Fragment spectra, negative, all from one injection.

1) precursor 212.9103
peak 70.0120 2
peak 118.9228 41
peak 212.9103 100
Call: Reads as inorganic or metal-containing ion. tR 4.5 min. Energy setting: 21.5.

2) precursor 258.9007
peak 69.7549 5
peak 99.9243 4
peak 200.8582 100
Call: Reads as inorganic or metal-containing ion. This scan alone may not settle the call. tR 4.5 min. Energy setting: 21.5.

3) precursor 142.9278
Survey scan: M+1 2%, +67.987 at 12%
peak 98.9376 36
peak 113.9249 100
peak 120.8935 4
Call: Reads as inorganic or metal-containing ion. tR 4.5 min. Energy setting: 21.5.

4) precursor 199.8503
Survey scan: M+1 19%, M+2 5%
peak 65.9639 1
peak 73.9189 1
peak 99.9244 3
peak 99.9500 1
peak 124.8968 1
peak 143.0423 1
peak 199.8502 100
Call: Reads as inorganic or metal-containing ion. tR 4.5 min. Energy setting: 21.5.

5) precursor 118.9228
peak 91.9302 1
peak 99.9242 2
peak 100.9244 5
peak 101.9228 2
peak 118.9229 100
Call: Reads as inorganic or metal-containing ion. tR 4.5 min. Energy setting: 21.5.

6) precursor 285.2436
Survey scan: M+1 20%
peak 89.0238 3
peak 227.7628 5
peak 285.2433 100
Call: Best ion formula, uncertain: C17H33O3-. This scan alone may not settle the call. tR 4.5 min. Energy setting: 21.5.

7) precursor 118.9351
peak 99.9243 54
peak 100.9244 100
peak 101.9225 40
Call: Reads as inorganic or metal-containing ion. This scan alone may not settle the call. The spectrum may be mixed. tR 4.5 min. Energy setting: 21.5.

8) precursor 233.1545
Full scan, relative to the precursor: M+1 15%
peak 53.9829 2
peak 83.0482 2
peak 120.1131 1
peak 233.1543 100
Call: Best ion formula, uncertain: C15H21O2-. This ion alone may not settle the call. tR 4.6 min. Energy setting: 21.5.

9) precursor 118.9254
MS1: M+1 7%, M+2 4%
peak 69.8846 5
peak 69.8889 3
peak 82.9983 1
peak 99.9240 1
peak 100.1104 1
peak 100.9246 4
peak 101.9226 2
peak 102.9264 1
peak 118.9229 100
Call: Reads as inorganic or metal-containing ion. tR 4.6 min. Energy setting: 21.5.

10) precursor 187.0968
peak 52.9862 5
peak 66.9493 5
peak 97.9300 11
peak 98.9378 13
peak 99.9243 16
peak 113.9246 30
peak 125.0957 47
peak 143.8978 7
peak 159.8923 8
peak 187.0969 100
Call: Reads as inorganic or metal-containing ion. This scan alone may not settle the call. tR 4.6 min. Energy setting: 21.5.

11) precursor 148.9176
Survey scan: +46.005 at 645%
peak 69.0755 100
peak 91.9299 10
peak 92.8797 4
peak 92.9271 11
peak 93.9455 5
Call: Reads as inorganic or metal-containing ion. This scan alone may not settle the call. tR 4.6 min. Energy setting: 21.5.

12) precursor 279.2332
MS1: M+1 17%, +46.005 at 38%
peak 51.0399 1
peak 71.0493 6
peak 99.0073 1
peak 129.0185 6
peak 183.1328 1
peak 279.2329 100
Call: Best ion formula, uncertain: C18H31O2-. This scan alone may not settle the call. tR 4.6 min. Energy setting: 21.5.

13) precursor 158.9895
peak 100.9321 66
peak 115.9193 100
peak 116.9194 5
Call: Reads as inorganic or metal-containing ion. The spectrum may be mixed. tR 4.6 min. Energy setting: 21.5.

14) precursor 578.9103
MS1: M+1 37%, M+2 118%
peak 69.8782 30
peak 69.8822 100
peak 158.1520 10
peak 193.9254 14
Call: Reads as inorganic or metal-containing ion. tR 4.7 min. Energy setting: 21.5.

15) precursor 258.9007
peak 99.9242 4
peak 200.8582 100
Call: Reads as inorganic or metal-containing ion. This scan alone may not settle the call. tR 4.7 min. Energy setting: 21.5.

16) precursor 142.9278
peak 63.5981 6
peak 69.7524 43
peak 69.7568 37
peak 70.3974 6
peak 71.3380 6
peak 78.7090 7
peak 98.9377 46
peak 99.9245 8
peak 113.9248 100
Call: Reads as inorganic or metal-containing ion. tR 4.7 min. Energy setting: 21.5.

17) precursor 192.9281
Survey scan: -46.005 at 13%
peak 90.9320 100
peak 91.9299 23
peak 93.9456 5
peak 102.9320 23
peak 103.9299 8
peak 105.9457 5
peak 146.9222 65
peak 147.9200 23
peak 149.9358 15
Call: Reads as inorganic or metal-containing ion. tR 4.7 min. Energy setting: 21.5.

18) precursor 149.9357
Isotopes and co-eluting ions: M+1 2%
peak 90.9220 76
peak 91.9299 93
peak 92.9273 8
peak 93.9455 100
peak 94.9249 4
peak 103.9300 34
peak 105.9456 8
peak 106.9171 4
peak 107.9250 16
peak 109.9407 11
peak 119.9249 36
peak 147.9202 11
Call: Reads as inorganic or metal-containing ion. tR 4.7 min. Energy setting: 21.5.

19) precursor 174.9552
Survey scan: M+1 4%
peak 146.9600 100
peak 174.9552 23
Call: Reads as inorganic or metal-containing ion. tR 4.7 min. Energy setting: 21.5.

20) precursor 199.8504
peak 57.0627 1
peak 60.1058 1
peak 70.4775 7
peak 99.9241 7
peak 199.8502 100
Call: Reads as inorganic or metal-containing ion. This scan alone may not settle the call. tR 4.7 min. Energy setting: 21.5.

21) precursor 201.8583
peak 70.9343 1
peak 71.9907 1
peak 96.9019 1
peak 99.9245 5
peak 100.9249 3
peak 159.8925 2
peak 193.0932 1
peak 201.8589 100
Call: Reads as inorganic or metal-containing ion. tR 4.7 min. Energy setting: 21.5.

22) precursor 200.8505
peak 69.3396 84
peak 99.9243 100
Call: Reads as inorganic or metal-containing ion. This scan alone may not settle the call. The spectrum may be mixed. tR 4.7 min. Energy setting: 21.5.

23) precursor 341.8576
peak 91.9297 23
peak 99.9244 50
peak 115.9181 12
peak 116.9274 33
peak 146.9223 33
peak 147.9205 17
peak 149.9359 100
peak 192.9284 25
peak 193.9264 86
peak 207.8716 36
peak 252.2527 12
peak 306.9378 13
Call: Reads as inorganic or metal-containing ion. tR 4.7 min. Energy setting: 21.5.

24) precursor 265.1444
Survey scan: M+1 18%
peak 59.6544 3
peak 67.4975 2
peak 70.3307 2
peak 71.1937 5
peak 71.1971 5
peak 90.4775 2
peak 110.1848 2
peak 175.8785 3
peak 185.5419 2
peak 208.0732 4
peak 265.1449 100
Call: Best ion formula, uncertain: C15H21O4-. This scan alone may not settle the call. tR 4.7 min. Energy setting: 21.5.

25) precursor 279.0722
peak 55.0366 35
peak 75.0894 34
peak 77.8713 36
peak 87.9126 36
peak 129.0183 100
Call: Composition C10H15O9-; not identified further. This scan alone may not settle the call. The spectrum may be mixed. tR 4.8 min. Energy setting: 21.5.

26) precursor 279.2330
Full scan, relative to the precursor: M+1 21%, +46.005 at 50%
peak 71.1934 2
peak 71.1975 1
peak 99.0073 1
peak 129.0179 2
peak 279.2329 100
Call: Best ion formula, uncertain: C18H31O2-. This scan alone may not settle the call. tR 4.8 min. Energy setting: 21.5.

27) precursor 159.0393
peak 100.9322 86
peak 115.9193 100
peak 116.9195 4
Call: Reads as inorganic or metal-containing ion. The spectrum may be mixed. tR 4.8 min. Energy setting: 21.5.

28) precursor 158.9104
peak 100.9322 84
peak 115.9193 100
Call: Reads as inorganic or metal-containing ion. The spectrum may be mixed. tR 4.8 min. Energy setting: 21.5.

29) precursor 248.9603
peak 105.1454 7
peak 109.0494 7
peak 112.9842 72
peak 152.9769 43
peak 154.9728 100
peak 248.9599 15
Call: Reads as inorganic or metal-containing ion. tR 4.8 min. Energy setting: 21.5.

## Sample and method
Organism: Solanum lycopersicum
Mass spectrometer: Thermo Q Exactive Plus Orbitrap
Treatment: hypoxia (48 h waterlogging)
Strain: Moneymaker
Method: C30 reversed phase, negative mode
Material: roots
Extract: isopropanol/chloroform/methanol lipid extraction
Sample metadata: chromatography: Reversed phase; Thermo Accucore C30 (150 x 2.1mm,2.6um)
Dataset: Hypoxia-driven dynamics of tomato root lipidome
